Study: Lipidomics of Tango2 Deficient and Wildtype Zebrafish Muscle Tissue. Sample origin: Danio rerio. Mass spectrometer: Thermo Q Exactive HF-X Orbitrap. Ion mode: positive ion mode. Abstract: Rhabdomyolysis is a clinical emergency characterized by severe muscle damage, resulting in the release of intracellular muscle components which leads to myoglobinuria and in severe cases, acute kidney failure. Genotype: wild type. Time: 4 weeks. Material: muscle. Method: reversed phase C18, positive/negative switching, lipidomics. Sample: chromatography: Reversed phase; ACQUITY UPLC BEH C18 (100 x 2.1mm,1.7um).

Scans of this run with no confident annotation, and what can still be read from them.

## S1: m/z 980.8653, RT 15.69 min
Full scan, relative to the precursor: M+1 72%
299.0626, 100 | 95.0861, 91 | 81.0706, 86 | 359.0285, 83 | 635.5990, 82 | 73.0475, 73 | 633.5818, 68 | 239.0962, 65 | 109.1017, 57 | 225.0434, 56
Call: By mass alone: 109.1017 C8H13+, 95.0861 C7H11+, 81.0706 C6H9+. No confident formula. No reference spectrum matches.

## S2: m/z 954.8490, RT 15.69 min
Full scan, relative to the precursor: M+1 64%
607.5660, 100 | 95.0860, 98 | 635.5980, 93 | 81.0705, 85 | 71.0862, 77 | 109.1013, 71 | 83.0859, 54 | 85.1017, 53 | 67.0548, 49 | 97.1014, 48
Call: Best ion formula, uncertain: C61H112NO6+.
Peaks: 67.0548 C5H7+; 71.0862 C5H11+; 81.0705 C6H9+; 83.0859 C6H11+; 85.1017 C6H13+; 95.0860 C7H11+; 97.1014 C7H13+; 109.1013 C8H13+; 607.5660 C39H75O4+; 635.5980 C41H79O4+

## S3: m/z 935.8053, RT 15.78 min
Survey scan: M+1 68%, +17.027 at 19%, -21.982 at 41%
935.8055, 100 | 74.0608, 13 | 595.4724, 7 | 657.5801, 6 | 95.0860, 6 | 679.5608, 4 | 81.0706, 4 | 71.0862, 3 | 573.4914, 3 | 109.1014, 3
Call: Ion formula C59H108NaO6+; adduct and structure open.
Peaks: 71.0862 C5H11+; 81.0706 C6H9+; 95.0860 C7H11+; 109.1014 C8H13+; 573.4914 C37H65O4+; 595.4724 C37H64NaO4+; 657.5801 C41H78NaO4+; 935.8055 C59H108NaO6+ precursor

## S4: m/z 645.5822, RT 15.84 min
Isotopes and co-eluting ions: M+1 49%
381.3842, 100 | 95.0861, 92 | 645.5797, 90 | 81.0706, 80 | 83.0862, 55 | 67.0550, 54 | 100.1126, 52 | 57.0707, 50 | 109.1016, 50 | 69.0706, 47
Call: By mass alone: 109.1016 C8H13+, 100.1126 C6H14N+, 95.0861 C7H11+, 83.0862 C6H11+, 81.0706 C6H9+, 69.0706 C5H9+, 67.0550 C5H7+, 57.0707 C4H9+. No confident formula. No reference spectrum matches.

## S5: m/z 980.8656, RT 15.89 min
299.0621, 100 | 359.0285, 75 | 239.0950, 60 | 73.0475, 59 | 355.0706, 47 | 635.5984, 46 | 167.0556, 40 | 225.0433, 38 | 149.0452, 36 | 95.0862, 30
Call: By mass alone: 149.0452 C5H9O5+, 95.0862 C7H11+. No confident formula. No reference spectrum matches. The spectrum may be mixed.

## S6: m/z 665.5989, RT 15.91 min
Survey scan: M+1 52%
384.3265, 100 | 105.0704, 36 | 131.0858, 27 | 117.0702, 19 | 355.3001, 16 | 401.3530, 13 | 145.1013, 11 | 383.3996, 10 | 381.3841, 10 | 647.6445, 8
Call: Best ion formula, uncertain: C44H77N2O2+.
Possible structures for C44H76N2O2 [M+H]+ (probability): CCCCCCCCC=CCCCCCCCC(=O)NCc1cccc(CNC(=O)CCCCCCCC=CCCCCCCCC)c1 0.08; CCCCCCCCC=CCCCCCCCC(=O)NCc1ccc(CNC(=O)CCCCCCCC=CCCCCCCCC)cc1 0.05; not listed 0.87
Peaks: 105.0704 C8H9+; 117.0702 C9H9+; 131.0858 C10H11+; 145.1013 C11H13+; 355.3001 C25H39O+; 381.3841 C24H49N2O+; 383.3996 C24H51N2O+; 384.3265 C26H42NO+; 401.3530 C26H45N2O+

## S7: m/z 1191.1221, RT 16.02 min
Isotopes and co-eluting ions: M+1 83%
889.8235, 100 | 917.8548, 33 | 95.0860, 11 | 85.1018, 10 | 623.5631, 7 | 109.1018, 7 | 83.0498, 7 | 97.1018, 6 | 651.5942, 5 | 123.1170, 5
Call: Best ion formula, uncertain: C75H148NO8+.
Possible structures for C75H144O8 [M+NH4]+ (probability): CCCCCCCCCCCCCCCCCC(=O)OCC(COC(=O)CCCCCCCCCCCCCCC)(COC(=O)CCCCCCCCCCCCCCCCC)COC(=O)CCCCCCCCCCCCCCCCC 0.24; CCCCCCCCCCCCCCCCCC(=O)OCC(COC(=O)CCCCCCCCCCCCCCCC)OC(=O)CCCCCCCCCC(CCCCCCC)C(CCCCCCCCC)CCCCCCCC(=O)OC 0.10; not listed 0.66
Peaks: 83.0498 C5H7O+; 85.1018 C6H13+; 95.0860 C7H11+; 97.1018 C7H13+; 109.1018 C8H13+; 123.1170 C9H15+; 889.8235 C57H109O6+; 917.8548 C59H113O6+

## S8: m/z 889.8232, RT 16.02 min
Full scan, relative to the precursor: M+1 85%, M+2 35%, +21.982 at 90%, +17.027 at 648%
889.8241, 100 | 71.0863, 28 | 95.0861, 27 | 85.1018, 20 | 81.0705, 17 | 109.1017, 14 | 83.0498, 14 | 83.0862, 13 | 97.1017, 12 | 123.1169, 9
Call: Best ion formula, uncertain: C57H109O6+.
Peaks: 71.0863 C5H11+; 81.0705 C6H9+; 83.0498 C5H7O+; 83.0862 C6H11+; 85.1018 C6H13+; 95.0861 C7H11+; 97.1017 C7H13+; 109.1017 C8H13+; 123.1169 C9H15+; 889.8241 C57H109O6+ precursor

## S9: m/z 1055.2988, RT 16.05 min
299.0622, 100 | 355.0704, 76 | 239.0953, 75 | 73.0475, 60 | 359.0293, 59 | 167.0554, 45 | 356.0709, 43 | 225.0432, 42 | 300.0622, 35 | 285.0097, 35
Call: No confident formula. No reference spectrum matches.

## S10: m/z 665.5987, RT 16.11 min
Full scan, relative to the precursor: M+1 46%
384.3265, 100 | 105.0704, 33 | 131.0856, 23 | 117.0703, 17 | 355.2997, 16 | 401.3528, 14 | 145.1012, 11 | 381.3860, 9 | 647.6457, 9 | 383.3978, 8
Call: Best ion formula, uncertain: C44H77N2O2+.
Possible structures for C44H76N2O2 [M+H]+ (probability): CCCCCCCCC=CCCCCCCCC(=O)NCc1cccc(CNC(=O)CCCCCCCC=CCCCCCCCC)c1 0.08; CCCCCCCCC=CCCCCCCCC(=O)NCc1ccc(CNC(=O)CCCCCCCC=CCCCCCCCC)cc1 0.05; not listed 0.87
Peaks: 105.0704 C8H9+; 117.0703 C9H9+; 131.0856 C10H11+; 145.1012 C11H13+; 355.2997 C25H39O+; 381.3860 C24H49N2O+; 384.3265 C26H42NO+; 401.3528 C26H45N2O+

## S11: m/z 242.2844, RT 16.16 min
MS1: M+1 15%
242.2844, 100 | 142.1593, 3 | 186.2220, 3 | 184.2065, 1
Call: [M]+ of C16H36N; probably Tetrabutylammonium, CCCC[N+](CCCC)(CCCC)CCCC or a near isomer. Likely class: Organonitrogen compounds.
Possible structures for C16H36N [M]+ (probability): Tetrabutylammonium, CCCC[N+](CCCC)(CCCC)CCCC 0.48; not listed 0.52
Peaks: 142.1593 C9H20N+ loss of C7H16; 184.2065 C12H26N+ loss of C4H10; 186.2220 C12H28N+ loss of C4H8; 242.2844 C16H36N+ precursor

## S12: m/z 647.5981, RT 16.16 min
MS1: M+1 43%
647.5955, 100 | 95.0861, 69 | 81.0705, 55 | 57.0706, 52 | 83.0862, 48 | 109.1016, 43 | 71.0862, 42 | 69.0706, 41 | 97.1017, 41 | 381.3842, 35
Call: By mass alone: 109.1016 C8H13+, 97.1017 C7H13+, 95.0861 C7H11+, 83.0862 C6H11+, 81.0705 C6H9+, 71.0862 C5H11+, 69.0706 C5H9+, 57.0706 C4H9+. No confident formula. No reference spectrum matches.

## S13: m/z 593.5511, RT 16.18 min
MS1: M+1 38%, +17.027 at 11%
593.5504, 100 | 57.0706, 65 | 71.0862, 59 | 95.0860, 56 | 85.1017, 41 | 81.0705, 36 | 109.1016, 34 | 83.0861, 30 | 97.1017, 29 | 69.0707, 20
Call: Best ion formula, uncertain: C38H73O4+.
Peaks: 57.0706 C4H9+; 69.0707 C5H9+; 71.0862 C5H11+; 81.0705 C6H9+; 83.0861 C6H11+; 85.1017 C6H13+; 95.0860 C7H11+; 97.1017 C7H13+; 109.1016 C8H13+; 593.5504 C38H73O4+ precursor

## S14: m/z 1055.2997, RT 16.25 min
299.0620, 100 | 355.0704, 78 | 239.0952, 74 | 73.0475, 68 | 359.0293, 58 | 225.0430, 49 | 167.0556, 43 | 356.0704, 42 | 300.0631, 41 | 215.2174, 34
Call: No confident formula. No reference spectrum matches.

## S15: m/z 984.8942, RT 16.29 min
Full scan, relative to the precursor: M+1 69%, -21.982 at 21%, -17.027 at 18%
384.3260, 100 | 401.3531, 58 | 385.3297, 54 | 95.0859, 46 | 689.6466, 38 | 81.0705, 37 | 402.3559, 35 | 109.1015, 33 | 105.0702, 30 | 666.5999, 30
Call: Best ion formula, uncertain: C63H118NO6+.
Peaks: 81.0705 C6H9+; 95.0859 C7H11+; 105.0702 C8H9+; 109.1015 C8H13+; 384.3260 C26H42NO+; 666.5999 C45H78O3+•; 689.6466 C45H85O4+

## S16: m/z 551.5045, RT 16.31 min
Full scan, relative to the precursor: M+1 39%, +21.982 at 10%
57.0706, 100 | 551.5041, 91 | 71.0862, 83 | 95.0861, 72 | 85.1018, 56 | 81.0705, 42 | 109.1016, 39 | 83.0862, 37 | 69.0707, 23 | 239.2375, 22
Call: Best ion formula, uncertain: C35H67O4+.
Peaks: 57.0706 C4H9+; 69.0707 C5H9+; 71.0862 C5H11+; 81.0705 C6H9+; 83.0862 C6H11+; 85.1018 C6H13+; 95.0861 C7H11+; 109.1016 C8H13+; 239.2375 C16H31O+; 551.5041 C35H67O4+ precursor

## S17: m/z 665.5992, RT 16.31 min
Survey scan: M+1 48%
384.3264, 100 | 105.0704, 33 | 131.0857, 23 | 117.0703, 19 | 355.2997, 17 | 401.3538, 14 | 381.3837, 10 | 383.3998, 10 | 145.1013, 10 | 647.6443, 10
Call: Best ion formula, uncertain: C44H77N2O2+.
Possible structures for C44H76N2O2 [M+H]+ (probability): CCCCCCCCC=CCCCCCCCC(=O)NCc1cccc(CNC(=O)CCCCCCCC=CCCCCCCCC)c1 0.08; CCCCCCCCC=CCCCCCCCC(=O)NCc1ccc(CNC(=O)CCCCCCCC=CCCCCCCCC)cc1 0.05; not listed 0.87
Peaks: 105.0704 C8H9+; 117.0703 C9H9+; 131.0857 C10H11+; 145.1013 C11H13+; 355.2997 C25H39O+; 381.3837 C24H49N2O+; 383.3998 C24H51N2O+; 384.3264 C26H42NO+; 401.3538 C26H45N2O+

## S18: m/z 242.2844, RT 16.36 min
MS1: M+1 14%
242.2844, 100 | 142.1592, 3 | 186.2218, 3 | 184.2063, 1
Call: [M]+ of C16H36N; probably Tetrabutylammonium, CCCC[N+](CCCC)(CCCC)CCCC or a near isomer.
Possible structures for C16H36N [M]+ (probability): Tetrabutylammonium, CCCC[N+](CCCC)(CCCC)CCCC 0.48; not listed 0.52
Peaks: 142.1592 C9H20N+ loss of C7H16; 184.2063 C12H26N+ loss of C4H10; 186.2218 C12H28N+ loss of C4H8; 242.2844 C16H36N+ precursor

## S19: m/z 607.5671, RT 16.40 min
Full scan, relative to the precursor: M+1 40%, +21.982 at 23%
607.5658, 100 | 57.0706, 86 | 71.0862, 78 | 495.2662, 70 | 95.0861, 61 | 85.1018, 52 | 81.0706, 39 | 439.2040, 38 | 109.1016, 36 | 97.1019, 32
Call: Likely formula C39H76O5 ([M+H-H2O]+, ion C39H75O4+). Likely class: Glycerolipids. A better scan would help confirm this.
Peaks: 57.0706 C4H9+; 71.0862 C5H11+; 81.0706 C6H9+; 85.1018 C6H13+; 95.0861 C7H11+; 97.1019 C7H13+; 109.1016 C8H13+; 607.5658 C39H75O4+ precursor

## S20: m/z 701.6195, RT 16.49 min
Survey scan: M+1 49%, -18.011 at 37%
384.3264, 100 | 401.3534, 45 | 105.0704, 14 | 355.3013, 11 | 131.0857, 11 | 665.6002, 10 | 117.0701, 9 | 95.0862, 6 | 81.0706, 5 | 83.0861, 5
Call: Best ion formula, uncertain: C44H81N2O4+.
Possible structures for C44H80N2O4 [M+H]+ (probability): CCCCCCC(O)CCCCCCCCCCC(=O)NCc1cccc(CNC(=O)CCCCCCCCCCC(O)CCCCCC)c1 0.32; not listed 0.68
Peaks: 81.0706 C6H9+; 83.0861 C6H11+; 95.0862 C7H11+; 105.0704 C8H9+; 117.0701 C9H9+; 131.0857 C10H11+; 355.3013 C25H39O+; 384.3264 C26H42NO+; 401.3534 C26H45N2O+; 665.6002 C44H77N2O2+ loss of 2 H2O

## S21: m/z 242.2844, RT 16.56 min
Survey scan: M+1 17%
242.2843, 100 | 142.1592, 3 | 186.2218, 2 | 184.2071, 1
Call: [M]+ of C16H36N; probably Tetrabutylammonium, CCCC[N+](CCCC)(CCCC)CCCC or a near isomer.
Possible structures for C16H36N [M]+ (probability): Tetrabutylammonium, CCCC[N+](CCCC)(CCCC)CCCC 0.48; not listed 0.52
Peaks: 142.1592 C9H20N+ loss of C7H16; 184.2071 C12H26N+ loss of C4H10; 186.2218 C12H28N+ loss of C4H8; 242.2843 C16H36N+ precursor

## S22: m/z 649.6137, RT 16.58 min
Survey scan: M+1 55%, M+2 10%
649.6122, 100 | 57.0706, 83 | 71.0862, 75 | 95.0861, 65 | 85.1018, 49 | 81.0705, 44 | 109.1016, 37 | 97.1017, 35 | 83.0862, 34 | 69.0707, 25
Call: Best ion formula, uncertain: C42H81O4+.
Peaks: 57.0706 C4H9+; 69.0707 C5H9+; 71.0862 C5H11+; 81.0705 C6H9+; 83.0862 C6H11+; 85.1018 C6H13+; 95.0861 C7H11+; 97.1017 C7H13+; 109.1016 C8H13+; 649.6122 C42H81O4+ precursor

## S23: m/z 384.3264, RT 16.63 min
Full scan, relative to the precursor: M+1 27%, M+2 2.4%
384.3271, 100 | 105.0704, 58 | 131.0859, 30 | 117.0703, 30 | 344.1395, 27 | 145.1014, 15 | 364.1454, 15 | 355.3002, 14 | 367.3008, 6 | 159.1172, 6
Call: Best ion formula, uncertain: C26H42NO+.
Peaks: 105.0704 C8H9+; 117.0703 C9H9+; 131.0859 C10H11+; 145.1014 C11H13+; 159.1172 C12H15+; 355.3002 C25H39O+ loss of CH3N; 367.3008 C26H39O+ loss of NH3; 384.3271 C26H42NO+ precursor

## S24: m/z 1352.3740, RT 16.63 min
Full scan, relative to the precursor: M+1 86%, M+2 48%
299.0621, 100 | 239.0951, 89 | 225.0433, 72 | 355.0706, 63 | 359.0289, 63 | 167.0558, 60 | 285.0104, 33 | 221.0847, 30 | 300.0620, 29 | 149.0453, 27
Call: By mass alone: 149.0453 C5H9O5+. No confident formula. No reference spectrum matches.

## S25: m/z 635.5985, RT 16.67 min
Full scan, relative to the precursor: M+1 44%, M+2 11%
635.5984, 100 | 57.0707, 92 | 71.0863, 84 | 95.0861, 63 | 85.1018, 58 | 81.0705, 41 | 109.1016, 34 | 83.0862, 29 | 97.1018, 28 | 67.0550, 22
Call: Best ion formula, uncertain: C41H79O4+.
Peaks: 57.0707 C4H9+; 67.0550 C5H7+; 71.0863 C5H11+; 81.0705 C6H9+; 83.0862 C6H11+; 85.1018 C6H13+; 95.0861 C7H11+; 97.1018 C7H13+; 109.1016 C8H13+; 635.5984 C41H79O4+ precursor

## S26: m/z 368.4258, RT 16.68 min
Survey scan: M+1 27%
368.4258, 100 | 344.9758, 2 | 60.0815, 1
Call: Best ion formula, uncertain: C25H54N+.

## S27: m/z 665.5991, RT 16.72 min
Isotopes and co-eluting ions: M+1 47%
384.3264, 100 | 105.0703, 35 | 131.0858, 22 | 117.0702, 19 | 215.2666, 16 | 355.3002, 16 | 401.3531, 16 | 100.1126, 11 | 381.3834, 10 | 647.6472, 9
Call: Best ion formula, uncertain: C44H77N2O2+.
Possible structures for C44H76N2O2 [M+H]+ (probability): CCCCCCCCC=CCCCCCCCC(=O)NCc1cccc(CNC(=O)CCCCCCCC=CCCCCCCCC)c1 0.08; CCCCCCCCC=CCCCCCCCC(=O)NCc1ccc(CNC(=O)CCCCCCCC=CCCCCCCCC)cc1 0.05; not listed 0.87
Peaks: 100.1126 C6H14N+; 105.0703 C8H9+; 117.0702 C9H9+; 131.0858 C10H11+; 355.3002 C25H39O+; 384.3264 C26H42NO+; 401.3531 C26H45N2O+

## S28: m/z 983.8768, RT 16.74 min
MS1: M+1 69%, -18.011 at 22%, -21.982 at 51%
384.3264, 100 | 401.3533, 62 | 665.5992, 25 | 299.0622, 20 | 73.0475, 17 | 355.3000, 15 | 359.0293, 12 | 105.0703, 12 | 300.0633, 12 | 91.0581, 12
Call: By mass alone: 105.0703 C8H9+. No confident formula. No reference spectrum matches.

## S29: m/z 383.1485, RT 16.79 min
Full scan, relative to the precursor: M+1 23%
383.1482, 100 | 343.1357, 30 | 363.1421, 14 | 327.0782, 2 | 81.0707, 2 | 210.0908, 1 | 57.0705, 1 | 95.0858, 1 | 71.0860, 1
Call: Precursor loses HF to 363.1421. By mass alone: 81.0707 C6H9+. No confident formula. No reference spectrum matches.

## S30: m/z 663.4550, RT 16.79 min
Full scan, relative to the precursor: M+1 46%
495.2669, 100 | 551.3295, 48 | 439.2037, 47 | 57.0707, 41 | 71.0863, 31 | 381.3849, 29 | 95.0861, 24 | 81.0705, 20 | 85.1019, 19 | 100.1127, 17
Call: Best ion formula, uncertain: C42H64O4P+. The call may need more than this one scan.
Possible structures for C42H63O4P [M+H]+ (probability): Tris(2,4-di-tert-butylphenyl)phosphate, CC(C)(C)c1ccc(OP(=O)(Oc2ccc(C(C)(C)C)cc2C(C)(C)C)Oc2ccc(C(C)(C)C)cc2C(C)(C)C)c(C(C)(C)C)c1 0.28; not listed 0.72
Peaks: 57.0707 C4H9+; 71.0863 C5H11+; 81.0705 C6H9+; 85.1019 C6H13+; 95.0861 C7H11+; 439.2037 C26H32O4P+; 495.2669 C30H40O4P+ loss of C12H24; 551.3295 C34H48O4P+ loss of C8H16

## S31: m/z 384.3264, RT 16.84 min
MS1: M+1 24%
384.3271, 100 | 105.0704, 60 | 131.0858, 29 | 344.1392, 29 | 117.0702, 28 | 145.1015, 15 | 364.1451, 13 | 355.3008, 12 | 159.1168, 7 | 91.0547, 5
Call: Best ion formula, uncertain: C26H42NO+.
Peaks: 91.0547 C7H7+; 105.0704 C8H9+; 117.0702 C9H9+; 131.0858 C10H11+; 145.1015 C11H13+; 159.1168 C12H15+; 355.3008 C25H39O+ loss of CH3N; 384.3271 C26H42NO+ precursor

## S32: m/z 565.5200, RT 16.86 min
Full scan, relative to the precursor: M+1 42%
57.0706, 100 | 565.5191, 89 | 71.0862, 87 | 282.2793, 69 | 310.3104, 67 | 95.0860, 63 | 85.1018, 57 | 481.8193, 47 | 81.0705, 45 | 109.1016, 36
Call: Best ion formula, uncertain: C36H69O4+.
Peaks: 57.0706 C4H9+; 71.0862 C5H11+; 81.0705 C6H9+; 85.1018 C6H13+; 95.0860 C7H11+; 109.1016 C8H13+; 565.5191 C36H69O4+ precursor

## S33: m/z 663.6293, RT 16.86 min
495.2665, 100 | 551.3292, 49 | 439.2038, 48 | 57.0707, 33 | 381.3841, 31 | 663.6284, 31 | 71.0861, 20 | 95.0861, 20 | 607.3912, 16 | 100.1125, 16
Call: Best ion formula, uncertain: C43H83O4+. A better scan would help confirm this. Much of the strong signal is not assigned to this ion. The spectrum may be mixed.

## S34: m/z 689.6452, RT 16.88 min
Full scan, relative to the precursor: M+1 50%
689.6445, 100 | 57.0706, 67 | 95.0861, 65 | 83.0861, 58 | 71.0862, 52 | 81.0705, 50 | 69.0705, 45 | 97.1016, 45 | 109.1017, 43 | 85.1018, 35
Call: Best ion formula, uncertain: C45H85O4+.
Peaks: 57.0706 C4H9+; 69.0705 C5H9+; 71.0862 C5H11+; 81.0705 C6H9+; 83.0861 C6H11+; 85.1018 C6H13+; 95.0861 C7H11+; 97.1016 C7H13+; 109.1017 C8H13+; 689.6445 C45H85O4+ precursor
